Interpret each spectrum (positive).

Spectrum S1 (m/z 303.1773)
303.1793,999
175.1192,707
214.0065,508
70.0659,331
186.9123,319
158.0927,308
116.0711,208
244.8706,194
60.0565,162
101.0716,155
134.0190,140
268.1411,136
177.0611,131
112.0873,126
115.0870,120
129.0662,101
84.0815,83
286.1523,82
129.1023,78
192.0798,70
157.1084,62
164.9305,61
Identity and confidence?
Precursor loses H2O + NH3 to 268.1411. Small ions: 158.0927 C6H12N3O2+, 157.1084 C6H13N4O+, 129.1023 C6H13N2O+, 112.0873 C5H10N3+, 101.0716 C4H9N2O+, 84.0815 C5H10N+. RT 37 s.

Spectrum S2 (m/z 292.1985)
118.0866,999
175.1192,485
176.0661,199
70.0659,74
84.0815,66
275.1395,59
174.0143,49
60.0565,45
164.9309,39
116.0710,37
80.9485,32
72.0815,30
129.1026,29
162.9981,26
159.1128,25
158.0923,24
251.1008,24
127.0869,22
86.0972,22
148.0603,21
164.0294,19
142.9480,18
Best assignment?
Small ions: 118.0866 C5H12NO2+, 84.0815 C5H10N+. RT 38 s.

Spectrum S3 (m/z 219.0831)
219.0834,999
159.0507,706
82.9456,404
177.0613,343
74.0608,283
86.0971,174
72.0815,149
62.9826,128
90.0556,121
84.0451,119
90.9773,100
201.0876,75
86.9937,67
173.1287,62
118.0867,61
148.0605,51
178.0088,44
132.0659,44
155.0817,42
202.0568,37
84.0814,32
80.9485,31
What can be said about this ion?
No confident match or formula. RT 38 s.

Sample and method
Sample origin: Bacteroides vulgatus
MS platform: Q Exactive
Preparation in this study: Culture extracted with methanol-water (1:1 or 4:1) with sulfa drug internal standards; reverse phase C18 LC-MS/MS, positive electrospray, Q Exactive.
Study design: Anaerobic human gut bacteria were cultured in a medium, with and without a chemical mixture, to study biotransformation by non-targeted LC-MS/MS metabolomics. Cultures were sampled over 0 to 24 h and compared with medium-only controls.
Run details: strain: ATCC 8482; treatment: chemical mixture added; method: C18 reverse phase, positive ESI, Q Exactive; time: 24 h; extract: methanol-water 4:1
Project: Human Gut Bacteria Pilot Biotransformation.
